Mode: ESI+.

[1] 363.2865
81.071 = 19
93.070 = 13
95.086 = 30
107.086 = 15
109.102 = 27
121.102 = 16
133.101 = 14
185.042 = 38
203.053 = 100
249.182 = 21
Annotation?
Small ions: 133.101 C10H13+, 121.102 C9H13+, 109.102 C8H13+, 107.086 C8H11+, 95.086 C7H11+, 93.070 C7H9+, 81.071 C6H9+. It comes off at 12.9 min.

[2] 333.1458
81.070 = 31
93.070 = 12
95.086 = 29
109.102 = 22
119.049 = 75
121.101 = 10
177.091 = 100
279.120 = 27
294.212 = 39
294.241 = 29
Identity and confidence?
Small ions: 121.101 C9H13+, 109.102 C8H13+, 95.086 C7H11+, 93.070 C7H9+, 81.070 C6H9+. It comes off at 12.8 min.

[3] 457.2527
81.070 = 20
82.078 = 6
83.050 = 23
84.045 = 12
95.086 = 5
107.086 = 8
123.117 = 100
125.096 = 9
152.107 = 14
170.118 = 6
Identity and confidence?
Tentative composition C22H37N2O8+. This ion alone may not settle the call. (p = 0.88). It comes off at 12.6 min.
Peaks:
81.070 C6H9+
83.050 C5H7O+
84.045 C4H6NO+
95.086 C7H11+
107.086 C8H11+
123.117 C9H15+
125.096 C8H13O+
152.107 C9H14NO+
170.118 C9H16NO2+

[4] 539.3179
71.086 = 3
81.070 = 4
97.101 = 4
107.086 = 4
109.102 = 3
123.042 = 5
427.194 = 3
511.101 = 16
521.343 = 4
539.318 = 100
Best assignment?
Small ions: 109.102 C8H13+, 107.086 C8H11+, 97.101 C7H13+, 81.070 C6H9+, 71.086 C5H11+. It comes off at 12.9 min.

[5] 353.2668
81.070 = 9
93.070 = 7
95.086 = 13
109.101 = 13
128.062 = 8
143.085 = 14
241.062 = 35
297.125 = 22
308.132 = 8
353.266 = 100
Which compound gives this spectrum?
Tentative composition C19H38NaO4+. The call may need more than this one scan. It comes off at 12.6 min.

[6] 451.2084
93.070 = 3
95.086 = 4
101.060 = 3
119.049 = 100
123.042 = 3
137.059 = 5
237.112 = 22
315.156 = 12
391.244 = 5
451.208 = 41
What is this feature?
Unassigned. It comes off at 12.7 min.

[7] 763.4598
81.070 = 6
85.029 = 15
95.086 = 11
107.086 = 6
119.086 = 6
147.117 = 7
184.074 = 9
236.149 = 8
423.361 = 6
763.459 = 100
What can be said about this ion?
Small ions: 147.117 C11H15+, 119.086 C9H11+, 107.086 C8H11+, 95.086 C7H11+, 85.029 C4H5O2+, 81.070 C6H9+. It comes off at 12.8 min.

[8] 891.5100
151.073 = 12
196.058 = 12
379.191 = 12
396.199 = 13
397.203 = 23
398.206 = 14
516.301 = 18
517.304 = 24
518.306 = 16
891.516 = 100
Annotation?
Unknown. It comes off at 12.6 min.

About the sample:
Run type: blank
Title: Streptomyces clavuligerus Lab
